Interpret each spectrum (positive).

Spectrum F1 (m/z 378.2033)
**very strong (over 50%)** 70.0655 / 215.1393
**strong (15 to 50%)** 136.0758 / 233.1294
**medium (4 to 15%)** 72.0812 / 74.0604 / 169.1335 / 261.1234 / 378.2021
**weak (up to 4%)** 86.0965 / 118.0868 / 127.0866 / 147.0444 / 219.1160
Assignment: [M+H]+ of C19H27N3O5; a weak lead is Tyr-Pro-Val, CC(C)C(NC(=O)C1CCCN1C(=O)C(N)Cc1ccc(O)cc1)C(=O)O or something close to it. Estimated probability 0.69. It comes off at 2.1 min.
Structure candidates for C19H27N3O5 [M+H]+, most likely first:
Tyr-Pro-Val, CC(C)C(NC(=O)C1CCCN1C(=O)C(N)Cc1ccc(O)cc1)C(=O)O (0.69)
other (0.31)
Peak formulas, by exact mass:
70.0655: C4H8N+
72.0812: C4H10N+
74.0604: C3H8NO+
136.0758: C8H10NO+
169.1335: C9H17N2O+
215.1393: C10H19N2O3+
233.1294: C13H17N2O2+
261.1234: C14H17N2O3+
378.2021: C19H28N3O5+ precursor

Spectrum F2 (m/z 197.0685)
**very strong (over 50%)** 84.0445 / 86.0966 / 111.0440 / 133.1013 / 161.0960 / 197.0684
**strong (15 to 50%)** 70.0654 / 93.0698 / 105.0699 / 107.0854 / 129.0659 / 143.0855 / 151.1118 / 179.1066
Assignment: Composition C10H10N2NaO+; not identified further. Another ion of the same compound would help confirm this. Much of the strong signal is not assigned to this ion. It comes off at 2.3 min.

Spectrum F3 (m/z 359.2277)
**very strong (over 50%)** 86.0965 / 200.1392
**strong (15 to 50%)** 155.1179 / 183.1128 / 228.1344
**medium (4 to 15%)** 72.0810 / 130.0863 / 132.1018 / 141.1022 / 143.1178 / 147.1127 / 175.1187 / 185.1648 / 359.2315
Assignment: [M+H]+ of C16H30N4O5; a weak lead is Asn-Leu-Ile, CCC(C)C(NC(=O)C(CC(C)C)NC(=O)C(N)CC(N)=O)C(=O)O or something close to it. Estimated probability 0.51. It comes off at 2.5 min.
Structure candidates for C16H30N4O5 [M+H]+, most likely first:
Asn-Ile-Ile, CCC(C)C(NC(=O)C(NC(=O)C(N)CC(N)=O)C(C)CC)C(=O)O (0.10)
Asn-Ile-Leu, CCC(C)C(NC(=O)C(N)CC(N)=O)C(=O)NC(CC(C)C)C(=O)O (0.04)
Asn-Leu-Ile, CCC(C)C(NC(=O)C(CC(C)C)NC(=O)C(N)CC(N)=O)C(=O)O (0.04)
other (0.82)
Peak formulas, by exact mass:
72.0810: C4H10N+
86.0965: C5H12N+
130.0863: C6H12NO2+
132.1018: C6H14NO2+
141.1022: C7H13N2O+
143.1178: C7H15N2O+
147.1127: C6H15N2O2+
155.1179: C8H15N2O+
175.1187: C6H15N4O2+
183.1128: C9H15N2O2+
185.1648: C10H21N2O+
200.1392: C9H18N3O2+
228.1344: C10H18N3O3+
359.2315: C16H31N4O5+ precursor

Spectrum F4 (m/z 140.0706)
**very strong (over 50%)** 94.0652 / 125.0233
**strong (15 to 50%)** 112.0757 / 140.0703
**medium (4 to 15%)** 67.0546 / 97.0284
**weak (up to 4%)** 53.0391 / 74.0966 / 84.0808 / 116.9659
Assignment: Likely formula C7H9NO2 ([M+H]+, ion C7H10NO2+). Estimated probability 0.76. It comes off at 2.5 min.
Structure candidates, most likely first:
3-hydroxy-7-azabicyclo[2.2.1]heptane-1-carboxylic acid, O=C(O)C12CCC(N1)C(O)C2 as [M+H-H2O]+ (0.09)
4-ethenyl-2,3-dihydro-1H-pyrrole-2-carboxylic acid, C=CC1=CNC(C(=O)O)C1 as [M+H]+ (0.06)
other (0.85)
Peak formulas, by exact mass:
67.0546: C5H7+
94.0652: C6H8N+
97.0284: C5H5O2+
112.0757: C6H10NO+
140.0703: C7H10NO2+ precursor

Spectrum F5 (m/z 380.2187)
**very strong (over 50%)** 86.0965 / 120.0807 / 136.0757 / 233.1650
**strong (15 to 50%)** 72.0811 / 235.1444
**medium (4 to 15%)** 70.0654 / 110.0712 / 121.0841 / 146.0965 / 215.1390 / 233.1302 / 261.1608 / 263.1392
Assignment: [M+H]+ of C19H29N3O5; a weak lead is Leu-Phe-Thr, CC(C)CC(N)C(=O)NC(Cc1ccccc1)C(=O)NC(C(=O)O)C(C)O or something close to it. Likely class: Polypeptides. Estimated probability 0.52. It comes off at 2.4 min.
Structure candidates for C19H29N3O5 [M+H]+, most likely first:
Ile-Phe-Thr, CCC(C)C(N)C(=O)NC(Cc1ccccc1)C(=O)NC(C(=O)O)C(C)O (0.22)
Leu-Phe-Thr, CC(C)CC(N)C(=O)NC(Cc1ccccc1)C(=O)NC(C(=O)O)C(C)O (0.19)
other (0.59)
Peak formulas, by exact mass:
70.0654: C4H8N+
72.0811: C4H10N+
86.0965: C5H12N+
110.0712: C5H8N3+
120.0807: C8H10N+
136.0757: C8H10NO+
146.0965: C10H12N+
215.1390: C10H19N2O3+
233.1650: C14H21N2O+
235.1444: C13H19N2O2+
263.1392: C14H19N2O3+

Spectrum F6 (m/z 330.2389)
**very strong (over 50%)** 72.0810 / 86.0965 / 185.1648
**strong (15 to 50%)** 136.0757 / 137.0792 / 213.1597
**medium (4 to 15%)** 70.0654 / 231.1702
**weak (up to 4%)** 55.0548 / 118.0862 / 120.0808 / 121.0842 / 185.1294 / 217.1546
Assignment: Likely formula C16H31N3O4 ([M+H]+, ion C16H32N3O4+). Estimated probability 0.99. It comes off at 2.5 min.
Structure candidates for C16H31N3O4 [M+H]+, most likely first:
Leu-Val-Val, CC(C)CC(N)C(=O)NC(C(=O)NC(C(=O)O)C(C)C)C(C)C (0.11)
Ile-Val-Val, CCC(C)C(N)C(=O)NC(C(=O)NC(C(=O)O)C(C)C)C(C)C (0.05)
Val-Ile-Val, CCC(C)C(NC(=O)C(N)C(C)C)C(=O)NC(C(=O)O)C(C)C (0.05)
Val-Leu-Val, CC(C)CC(NC(=O)C(N)C(C)C)C(=O)NC(C(=O)O)C(C)C (0.03)
other (0.76)
Peak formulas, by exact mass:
70.0654: C4H8N+
72.0810: C4H10N+
86.0965: C5H12N+
136.0757: C8H10NO+
185.1648: C10H21N2O+
213.1597: C11H21N2O2+
231.1702: C11H23N2O3+

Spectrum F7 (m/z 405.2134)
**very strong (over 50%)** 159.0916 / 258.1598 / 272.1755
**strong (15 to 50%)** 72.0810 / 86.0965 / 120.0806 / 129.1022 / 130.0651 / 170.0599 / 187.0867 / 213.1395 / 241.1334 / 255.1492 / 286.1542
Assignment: [M+H]+ of C20H28N4O5; a weak lead is CC(C)C(NC(=O)C(N)Cc1c[nH]c2ccccc12)C(=O)NC(C(=O)O)C(C)O or something close to it. Estimated probability 0.51. It comes off at 2.4 min.
Structure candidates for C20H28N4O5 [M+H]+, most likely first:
CC(C)C(NC(=O)C(N)Cc1c[nH]c2ccccc12)C(=O)NC(C(=O)O)C(C)O (0.14)
other (0.86)
Peak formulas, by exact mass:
72.0810: C4H10N+
86.0965: C5H12N+
120.0806: C8H10N+
129.1022: C6H13N2O+
130.0651: C9H8N+
159.0916: C10H11N2+
170.0599: C11H8NO+
187.0867: C11H11N2O+
213.1395: C14H17N2+
241.1334: C15H17N2O+
255.1492: C16H19N2O+
258.1598: C15H20N3O+
272.1755: C16H22N3O+
286.1542: C16H20N3O2+

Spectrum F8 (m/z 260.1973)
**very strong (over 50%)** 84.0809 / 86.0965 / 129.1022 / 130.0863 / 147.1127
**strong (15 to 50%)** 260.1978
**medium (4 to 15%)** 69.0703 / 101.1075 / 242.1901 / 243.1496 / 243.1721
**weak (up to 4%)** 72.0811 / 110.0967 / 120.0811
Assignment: Likely formula C12H25N3O3 ([M+H]+, ion C12H26N3O3+). Estimated probability 0.99. It comes off at 2.3 min.
Structure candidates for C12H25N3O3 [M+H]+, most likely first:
isoleucyl-lysine, CCC(C)C(N)C(=O)NC(CCCCN)C(=O)O (0.20)
leucyllysine, CC(C)CC(N)C(=O)NC(CCCCN)C(=O)O (0.12)
other (0.68)
Peak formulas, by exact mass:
69.0703: C5H9+
84.0809: C5H10N+
86.0965: C5H12N+
101.1075: C5H13N2+
129.1022: C6H13N2O+
130.0863: C6H12NO2+
147.1127: C6H15N2O2+
260.1978: C12H26N3O3+ precursor

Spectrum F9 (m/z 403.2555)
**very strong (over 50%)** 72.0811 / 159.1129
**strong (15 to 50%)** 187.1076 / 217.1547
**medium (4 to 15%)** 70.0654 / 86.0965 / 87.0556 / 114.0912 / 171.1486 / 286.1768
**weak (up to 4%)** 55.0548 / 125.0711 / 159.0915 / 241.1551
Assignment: Likely formula C18H34N4O6 ([M+H]+, ion C18H35N4O6+). A better scan would help confirm this. Estimated probability 0.89. It comes off at 2.2 min.
Peak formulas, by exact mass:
70.0654: C4H8N+
72.0811: C4H10N+
86.0965: C5H12N+
87.0556: C3H7N2O+
114.0912: C6H12NO+
159.1129: C7H15N2O2+
171.1486: C9H19N2O+
187.1076: C8H15N2O3+
217.1547: C10H21N2O3+
286.1768: C13H24N3O4+

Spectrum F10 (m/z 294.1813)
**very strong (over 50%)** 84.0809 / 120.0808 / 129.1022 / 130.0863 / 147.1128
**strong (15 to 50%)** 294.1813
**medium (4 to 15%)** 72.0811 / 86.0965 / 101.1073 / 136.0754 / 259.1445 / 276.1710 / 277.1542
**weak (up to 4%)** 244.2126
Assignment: [M+H]+ of C15H23N3O3; a weak lead is phenylalanyllysine, NCCCCC(NC(=O)C(N)Cc1ccccc1)C(=O)O or something close to it. Estimated probability 0.53. It comes off at 2.6 min.
Structure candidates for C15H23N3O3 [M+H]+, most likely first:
phenylalanyllysine, NCCCCC(NC(=O)C(N)Cc1ccccc1)C(=O)O (0.43)
other (0.57)
Peak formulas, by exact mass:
72.0811: C4H10N+
84.0809: C5H10N+
86.0965: C5H12N+
101.1073: C5H13N2+
120.0808: C8H10N+
129.1022: C6H13N2O+
130.0863: C6H12NO2+
136.0754: C8H10NO+
147.1128: C6H15N2O2+
259.1445: C15H19N2O2+
276.1710: C15H22N3O2+
277.1542: C15H21N2O3+
294.1813: C15H24N3O3+ precursor

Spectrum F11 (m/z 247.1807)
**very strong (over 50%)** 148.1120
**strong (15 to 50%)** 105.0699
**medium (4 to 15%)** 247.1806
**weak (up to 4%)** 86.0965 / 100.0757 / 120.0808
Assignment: Best ion formula, uncertain: C15H23N2O+. Estimated probability 0.84. It comes off at 2.5 min.
Structure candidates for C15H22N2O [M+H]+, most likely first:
2-(2-phenylethylamino)-1-pyrrolidin-1-ylpropan-1-one, CC(NCCc1ccccc1)C(=O)N1CCCC1 (0.36)
other (0.64)
Peak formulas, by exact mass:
105.0699: C8H9+
148.1120: C10H14N+
247.1806: C15H23N2O+ precursor

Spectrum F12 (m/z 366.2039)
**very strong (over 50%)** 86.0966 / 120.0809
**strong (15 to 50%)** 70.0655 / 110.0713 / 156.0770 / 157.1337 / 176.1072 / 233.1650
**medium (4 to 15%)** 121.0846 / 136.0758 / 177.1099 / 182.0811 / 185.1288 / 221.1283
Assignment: [M+H]+ of C18H27N3O5; a weak lead is Phe-Leu-Ser, CC(C)CC(NC(=O)C(N)Cc1ccccc1)C(=O)NC(CO)C(=O)O or something close to it. Estimated probability 0.52. It comes off at 2.2 min.
Structure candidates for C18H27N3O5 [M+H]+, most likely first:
Phe-Ile-Ser, CCC(C)C(NC(=O)C(N)Cc1ccccc1)C(=O)NC(CO)C(=O)O (0.17)
Phe-Leu-Ser, CC(C)CC(NC(=O)C(N)Cc1ccccc1)C(=O)NC(CO)C(=O)O (0.17)
Leu-Phe-Ser, CC(C)CC(N)C(=O)NC(Cc1ccccc1)C(=O)NC(CO)C(=O)O (0.03)
other (0.63)
Peak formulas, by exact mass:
70.0655: C4H8N+
86.0966: C5H12N+
110.0713: C5H8N3+
120.0809: C8H10N+
136.0758: C8H10NO+
156.0770: C6H10N3O2+
157.1337: C8H17N2O+
176.1072: C11H14NO+
182.0811: C9H12NO3+
185.1288: C9H17N2O2+
221.1283: C12H17N2O2+
233.1650: C14H21N2O+

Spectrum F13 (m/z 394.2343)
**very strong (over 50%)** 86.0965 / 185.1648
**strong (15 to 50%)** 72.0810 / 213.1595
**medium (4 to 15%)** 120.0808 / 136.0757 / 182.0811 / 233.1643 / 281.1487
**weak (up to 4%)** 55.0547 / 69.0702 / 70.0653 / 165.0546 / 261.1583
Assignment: [M+H]+ of C20H31N3O5; a weak lead is Leu-Val-Tyr, CC(C)CC(N)C(=O)NC(C(=O)NC(Cc1ccc(O)cc1)C(=O)O)C(C)C or something close to it. Estimated probability 0.52. It comes off at 2.4 min.
Structure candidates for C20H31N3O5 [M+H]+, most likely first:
Leu-Val-Tyr, CC(C)CC(N)C(=O)NC(C(=O)NC(Cc1ccc(O)cc1)C(=O)O)C(C)C (0.41)
Ile-Val-Tyr, CCC(C)C(N)C(=O)NC(C(=O)NC(Cc1ccc(O)cc1)C(=O)O)C(C)C (0.12)
other (0.47)
Peak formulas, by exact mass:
72.0810: C4H10N+
86.0965: C5H12N+
120.0808: C8H10N+
136.0757: C8H10NO+
182.0811: C9H12NO3+
185.1648: C10H21N2O+
213.1595: C11H21N2O2+
233.1643: C14H21N2O+
281.1487: C14H21N2O4+

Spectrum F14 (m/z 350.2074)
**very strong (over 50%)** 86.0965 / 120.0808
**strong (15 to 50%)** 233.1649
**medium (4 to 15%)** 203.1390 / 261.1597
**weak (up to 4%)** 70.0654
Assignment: [M+H]+ of C18H27N3O4; a weak lead is Phe-Ile-Ala, CCC(C)C(NC(=O)C(N)Cc1ccccc1)C(=O)NC(C)C(=O)O or something close to it. Estimated probability 0.52. It comes off at 2.5 min.
Structure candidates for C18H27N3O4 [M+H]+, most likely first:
Phe-Ile-Ala, CCC(C)C(NC(=O)C(N)Cc1ccccc1)C(=O)NC(C)C(=O)O (0.07)
Leu-Phe-Ala, CC(C)CC(N)C(=O)NC(Cc1ccccc1)C(=O)NC(C)C(=O)O (0.06)
Ile-Phe-Ala, CCC(C)C(N)C(=O)NC(Cc1ccccc1)C(=O)NC(C)C(=O)O (0.04)
Phe-Ala-Ile, CCC(C)C(NC(=O)C(C)NC(=O)C(N)Cc1ccccc1)C(=O)O (0.03)
other (0.80)
Peak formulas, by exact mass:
86.0965: C5H12N+
120.0808: C8H10N+
203.1390: C9H19N2O3+
233.1649: C14H21N2O+
261.1597: C15H21N2O2+

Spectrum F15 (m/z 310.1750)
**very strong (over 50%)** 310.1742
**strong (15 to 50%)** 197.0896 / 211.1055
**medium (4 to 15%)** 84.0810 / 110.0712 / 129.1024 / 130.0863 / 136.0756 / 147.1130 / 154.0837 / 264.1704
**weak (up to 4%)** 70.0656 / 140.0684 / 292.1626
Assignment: Best ion formula, uncertain: C13H25N3NaO4+. A better scan would help confirm this. Estimated probability 0.61. It comes off at 2.1 min.
Peak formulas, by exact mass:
70.0656: C4H8N+
84.0810: C5H10N+
110.0712: C5H8N3+
129.1024: C6H13N2O+
130.0863: C6H12NO2+
136.0756: C8H10NO+
140.0684: C5H11NNaO2+
147.1130: C6H15N2O2+
154.0837: C6H13NNaO2+
197.0896: C7H14N2NaO3+
211.1055: C8H16N2NaO3+
292.1626: C13H23N3NaO3+
310.1742: C13H25N3NaO4+ precursor

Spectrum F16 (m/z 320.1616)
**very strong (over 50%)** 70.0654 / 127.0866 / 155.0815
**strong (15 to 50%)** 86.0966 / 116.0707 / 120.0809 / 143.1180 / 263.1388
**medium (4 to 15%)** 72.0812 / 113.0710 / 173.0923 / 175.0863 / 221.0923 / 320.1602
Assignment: [M+H]+ of C16H21N3O4; a weak lead is Gly-Phe-Pro, NCC(=O)NC(Cc1ccccc1)C(=O)N1CCCC1C(=O)O or something close to it. Estimated probability 0.51. It comes off at 2.2 min.
Structure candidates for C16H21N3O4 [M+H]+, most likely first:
Gly-Phe-Pro, NCC(=O)NC(Cc1ccccc1)C(=O)N1CCCC1C(=O)O (0.34)
Gly-Pro-Phe, NCC(=O)N1CCCC1C(=O)NC(Cc1ccccc1)C(=O)O (0.15)
other (0.51)
Peak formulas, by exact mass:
70.0654: C4H8N+
72.0812: C4H10N+
86.0966: C5H12N+
113.0710: C5H9N2O+
116.0707: C5H10NO2+
120.0809: C8H10N+
127.0866: C6H11N2O+
143.1180: C7H15N2O+
155.0815: C7H11N2O2+
173.0923: C7H13N2O3+
175.0863: C10H11N2O+
221.0923: C11H13N2O3+
263.1388: C14H19N2O3+
320.1602: C16H22N3O4+ precursor

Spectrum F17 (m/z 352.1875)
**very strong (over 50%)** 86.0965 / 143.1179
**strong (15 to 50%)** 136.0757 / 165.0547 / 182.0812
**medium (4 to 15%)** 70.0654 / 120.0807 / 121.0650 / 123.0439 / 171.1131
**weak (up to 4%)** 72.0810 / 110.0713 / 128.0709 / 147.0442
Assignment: [M+H]+ of C17H25N3O5; a weak lead is Gly-Ile-Tyr, CCC(C)C(NC(=O)CN)C(=O)NC(Cc1ccc(O)cc1)C(=O)O or something close to it. Estimated probability 0.52. It comes off at 2.2 min.
Structure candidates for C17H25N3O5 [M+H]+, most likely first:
Gly-Leu-Tyr, CC(C)CC(NC(=O)CN)C(=O)NC(Cc1ccc(O)cc1)C(=O)O (0.20)
Gly-Ile-Tyr, CCC(C)C(NC(=O)CN)C(=O)NC(Cc1ccc(O)cc1)C(=O)O (0.12)
other (0.68)
Peak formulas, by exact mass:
70.0654: C4H8N+
86.0965: C5H12N+
120.0807: C8H10N+
121.0650: C8H9O+
123.0439: C7H7O2+
136.0757: C8H10NO+
143.1179: C7H15N2O+
165.0547: C9H9O3+
171.1131: C8H15N2O2+
182.0812: C9H12NO3+

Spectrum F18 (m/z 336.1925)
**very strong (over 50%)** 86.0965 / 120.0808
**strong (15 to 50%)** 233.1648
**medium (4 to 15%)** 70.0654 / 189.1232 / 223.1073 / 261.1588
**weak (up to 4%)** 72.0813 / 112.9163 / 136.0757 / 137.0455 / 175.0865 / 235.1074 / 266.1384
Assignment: [M+H]+ of C17H25N3O4; a weak lead is Leu-Phe-Gly, CC(C)CC(N)C(=O)NC(Cc1ccccc1)C(=O)NCC(=O)O or something close to it. Estimated probability 0.52. It comes off at 2.3 min.
Structure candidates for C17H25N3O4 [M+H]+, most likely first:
Leu-Phe-Gly, CC(C)CC(N)C(=O)NC(Cc1ccccc1)C(=O)NCC(=O)O (0.38)
Ile-Phe-Gly, CCC(C)C(N)C(=O)NC(Cc1ccccc1)C(=O)NCC(=O)O (0.07)
other (0.55)
Peak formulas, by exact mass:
70.0654: C4H8N+
86.0965: C5H12N+
120.0808: C8H10N+
189.1232: C8H17N2O3+
223.1073: C11H15N2O3+
233.1648: C14H21N2O+
261.1588: C15H21N2O2+

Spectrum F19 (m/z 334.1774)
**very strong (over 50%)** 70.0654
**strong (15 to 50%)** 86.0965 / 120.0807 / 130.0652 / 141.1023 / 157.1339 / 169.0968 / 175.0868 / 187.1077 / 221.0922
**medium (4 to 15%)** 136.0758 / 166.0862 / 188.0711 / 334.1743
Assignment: [M+H]+ of C17H23N3O4; a weak lead is Pro-Ala-Phe, CC(NC(=O)C1CCCN1)C(=O)NC(Cc1ccccc1)C(=O)O or something close to it. Estimated probability 0.61. It comes off at 2.2 min.
Structure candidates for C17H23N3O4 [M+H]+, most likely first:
Pro-Ala-Phe, CC(NC(=O)C1CCCN1)C(=O)NC(Cc1ccccc1)C(=O)O (0.61)
Pro-Phe-Ala, CC(NC(=O)C(Cc1ccccc1)NC(=O)C1CCCN1)C(=O)O (0.04)
Ala-Pro-Phe, CC(N)C(=O)N1CCCC1C(=O)NC(Cc1ccccc1)C(=O)O (0.03)
other (0.32)
Peak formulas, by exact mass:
70.0654: C4H8N+
86.0965: C5H12N+
120.0807: C8H10N+
130.0652: C9H8N+
136.0758: C8H10NO+
141.1023: C7H13N2O+
157.1339: C8H17N2O+
166.0862: C9H12NO2+
169.0968: C8H13N2O2+
175.0868: C10H11N2O+
187.1077: C8H15N2O3+
188.0711: C11H10NO2+
221.0922: C11H13N2O3+
334.1743: C17H24N3O4+ precursor

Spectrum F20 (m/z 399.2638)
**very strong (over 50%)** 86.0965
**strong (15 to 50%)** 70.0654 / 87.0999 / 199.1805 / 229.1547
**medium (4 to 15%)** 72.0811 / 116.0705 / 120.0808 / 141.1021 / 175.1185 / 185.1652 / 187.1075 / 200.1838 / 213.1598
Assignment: Low-mass fragments fit 141.1021 C7H13N2O+, 120.0808 C8H10N+, 116.0705 C5H10NO2+, 86.0965 C5H12N+, 72.0811 C4H10N+, 70.0654 C4H8N+. Often a marker: 86.0965 (leucine or isoleucine immonium), 70.0654 (proline immonium); isomers are possible. Tentative formulas, best first: C24H35N2O3+, score 0.44. It comes off at 2.3 min.

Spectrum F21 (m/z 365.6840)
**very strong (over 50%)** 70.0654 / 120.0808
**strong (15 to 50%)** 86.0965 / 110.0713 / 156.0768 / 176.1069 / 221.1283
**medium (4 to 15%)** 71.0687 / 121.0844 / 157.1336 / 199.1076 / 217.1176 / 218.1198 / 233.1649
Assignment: Low-mass fragments fit 157.1336 C8H17N2O+, 156.0768 C6H10N3O2+, 120.0808 C8H10N+, 110.0713 C5H8N3+, 86.0965 C5H12N+, 70.0654 C4H8N+. Often a marker: 120.0808 (phenylalanine immonium), 110.0713 (histidine immonium), 86.0965 (leucine or isoleucine immonium); isomers are possible. It comes off at 2.2 min.

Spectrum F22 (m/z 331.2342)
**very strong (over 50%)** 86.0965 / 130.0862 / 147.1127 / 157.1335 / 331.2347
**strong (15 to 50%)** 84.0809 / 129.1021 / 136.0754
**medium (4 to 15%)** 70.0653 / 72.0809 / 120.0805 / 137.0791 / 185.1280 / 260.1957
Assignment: [M+H]+ of C15H30N4O4; a weak lead is alanylisoleucyllysine, CCC(C)C(NC(=O)C(C)N)C(=O)NC(CCCCN)C(=O)O or something close to it. Likely class: Polypeptides. Estimated probability 0.51. It comes off at 2.4 min.
Peak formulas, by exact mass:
70.0653: C4H8N+
72.0809: C4H10N+
84.0809: C5H10N+
86.0965: C5H12N+
120.0805: C8H10N+
129.1021: C6H13N2O+
130.0862: C6H12NO2+
136.0754: C8H10NO+
147.1127: C6H15N2O2+
157.1335: C8H17N2O+
185.1280: C9H17N2O2+
331.2347: C15H31N4O4+ precursor

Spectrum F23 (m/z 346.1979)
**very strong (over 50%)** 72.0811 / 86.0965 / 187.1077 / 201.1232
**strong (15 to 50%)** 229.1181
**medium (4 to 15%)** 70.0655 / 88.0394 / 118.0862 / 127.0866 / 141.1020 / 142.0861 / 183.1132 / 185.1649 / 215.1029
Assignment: [M+H]+ of C15H27N3O6; a weak lead is Asp-Leu-Val, CC(C)CC(NC(=O)C(N)CC(=O)O)C(=O)NC(C(=O)O)C(C)C or something close to it. Estimated probability 0.52. It comes off at 2.2 min.
Structure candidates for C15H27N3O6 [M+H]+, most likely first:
Asp-Leu-Val, CC(C)CC(NC(=O)C(N)CC(=O)O)C(=O)NC(C(=O)O)C(C)C (0.08)
Asp-Ile-Val, CCC(C)C(NC(=O)C(N)CC(=O)O)C(=O)NC(C(=O)O)C(C)C (0.07)
other (0.85)
Peak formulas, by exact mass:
70.0655: C4H8N+
72.0811: C4H10N+
86.0965: C5H12N+
88.0394: C3H6NO2+
118.0862: C5H12NO2+
127.0866: C6H11N2O+
141.1020: C7H13N2O+
142.0861: C7H12NO2+
183.1132: C9H15N2O2+
185.1649: C10H21N2O+
187.1077: C8H15N2O3+
201.1232: C9H17N2O3+
215.1029: C9H15N2O4+
229.1181: C10H17N2O4+

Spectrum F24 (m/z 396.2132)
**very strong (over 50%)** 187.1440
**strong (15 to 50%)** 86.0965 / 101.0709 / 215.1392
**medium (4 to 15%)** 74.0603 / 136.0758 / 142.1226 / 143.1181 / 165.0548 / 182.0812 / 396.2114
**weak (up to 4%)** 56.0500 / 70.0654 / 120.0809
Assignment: Likely formula C19H29N3O6 ([M+H]+, ion C19H30N3O6+). Likely class: Polypeptides. Estimated probability 1.00. It comes off at 2.2 min.
Structure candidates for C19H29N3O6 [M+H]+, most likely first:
Thr-Leu-Tyr, CC(C)CC(NC(=O)C(N)C(C)O)C(=O)NC(Cc1ccc(O)cc1)C(=O)O (0.27)
Thr-Ile-Tyr, CCC(C)C(NC(=O)C(N)C(C)O)C(=O)NC(Cc1ccc(O)cc1)C(=O)O (0.11)
other (0.62)
Peak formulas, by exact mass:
74.0603: C3H8NO+
86.0965: C5H12N+
101.0709: C4H9N2O+
136.0758: C8H10NO+
142.1226: C8H16NO+
143.1181: C7H15N2O+
165.0548: C9H9O3+
182.0812: C9H12NO3+
187.1440: C9H19N2O2+
215.1392: C10H19N2O3+
396.2114: C19H30N3O6+ precursor

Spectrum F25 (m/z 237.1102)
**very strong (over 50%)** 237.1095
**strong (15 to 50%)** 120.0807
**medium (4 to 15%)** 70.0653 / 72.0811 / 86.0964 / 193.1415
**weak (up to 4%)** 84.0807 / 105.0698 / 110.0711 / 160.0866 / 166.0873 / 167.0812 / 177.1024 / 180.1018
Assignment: Low-mass fragments fit 167.0812 C8H11N2O2+, 160.0866 C9H10N3+, 120.0807 C8H10N+, 110.0711 C5H8N3+, 105.0698 C8H9+, 86.0964 C5H12N+, 84.0807 C5H10N+, 72.0811 C4H10N+, 70.0653 C4H8N+. Often a marker: 120.0807 (phenylalanine immonium), 86.0964 (leucine or isoleucine immonium), 70.0653 (proline immonium); isomers are possible. It comes off at 2.4 min.

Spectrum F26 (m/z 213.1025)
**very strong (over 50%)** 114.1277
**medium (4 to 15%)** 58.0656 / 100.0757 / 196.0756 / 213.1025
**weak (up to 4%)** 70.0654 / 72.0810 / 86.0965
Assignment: Composition C13H13N2O+; not identified further. Another ion of the same compound would help confirm this. Much of the strong signal is not assigned to this ion. It comes off at 2.2 min.

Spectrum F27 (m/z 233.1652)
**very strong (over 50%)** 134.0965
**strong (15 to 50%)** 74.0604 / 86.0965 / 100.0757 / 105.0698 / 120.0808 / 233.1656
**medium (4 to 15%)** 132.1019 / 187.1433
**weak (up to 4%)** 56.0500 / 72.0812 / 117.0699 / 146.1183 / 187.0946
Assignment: Best ion formula, uncertain: C14H21N2O+. Estimated probability 0.67. It comes off at 2.1 min.
Structure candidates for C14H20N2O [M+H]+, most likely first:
N-cyclopropyl-3-(2-phenylethylamino)propanamide, O=C(CCNCCc1ccccc1)NC1CC1 (0.49)
other (0.51)
Peak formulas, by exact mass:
74.0604: C3H8NO+
86.0965: C5H12N+
100.0757: C5H10NO+
105.0698: C8H9+
120.0808: C8H10N+
134.0965: C9H12N+
233.1656: C14H21N2O+ precursor

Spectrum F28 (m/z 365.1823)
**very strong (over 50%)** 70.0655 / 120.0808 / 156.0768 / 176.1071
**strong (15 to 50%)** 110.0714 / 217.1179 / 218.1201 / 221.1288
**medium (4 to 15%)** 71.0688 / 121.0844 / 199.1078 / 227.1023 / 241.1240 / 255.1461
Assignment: Low-mass fragments fit 156.0768 C6H10N3O2+, 120.0808 C8H10N+, 110.0714 C5H8N3+, 70.0655 C4H8N+. Often a marker: 120.0808 (phenylalanine immonium), 110.0714 (histidine immonium), 70.0655 (proline immonium); isomers are possible. Tentative formulas, best first: C17H25N4O5+, score 0.23. It comes off at 2.2 min.

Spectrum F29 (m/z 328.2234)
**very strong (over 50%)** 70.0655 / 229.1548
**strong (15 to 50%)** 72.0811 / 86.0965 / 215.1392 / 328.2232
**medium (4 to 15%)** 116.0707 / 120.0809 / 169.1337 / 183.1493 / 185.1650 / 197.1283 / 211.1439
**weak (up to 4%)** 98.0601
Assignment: [M+H]+ of C16H29N3O4; a weak lead is Diprotin B, CC(C)CC(NC(=O)C1CCCN1C(=O)C(N)C(C)C)C(=O)O or something close to it. Likely class: Carboxylic acids and derivatives. Estimated probability 0.52. It comes off at 2.3 min.
Structure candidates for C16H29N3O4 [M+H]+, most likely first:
Diprotin B, CC(C)CC(NC(=O)C1CCCN1C(=O)C(N)C(C)C)C(=O)O (0.30)
CCC(C)C(NC(=O)C1CCCN1C(=O)C(N)C(C)C)C(=O)O (0.11)
other (0.59)
Peak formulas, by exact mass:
70.0655: C4H8N+
72.0811: C4H10N+
86.0965: C5H12N+
116.0707: C5H10NO2+
120.0809: C8H10N+
169.1337: C9H17N2O+
183.1493: C10H19N2O+
185.1650: C10H21N2O+
197.1283: C10H17N2O2+
211.1439: C11H19N2O2+
215.1392: C10H19N2O3+
229.1548: C11H21N2O3+
328.2232: C16H30N3O4+ precursor

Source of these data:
Source given for the study: environmental samples
Mass spectrometer: Q Exactive
Sample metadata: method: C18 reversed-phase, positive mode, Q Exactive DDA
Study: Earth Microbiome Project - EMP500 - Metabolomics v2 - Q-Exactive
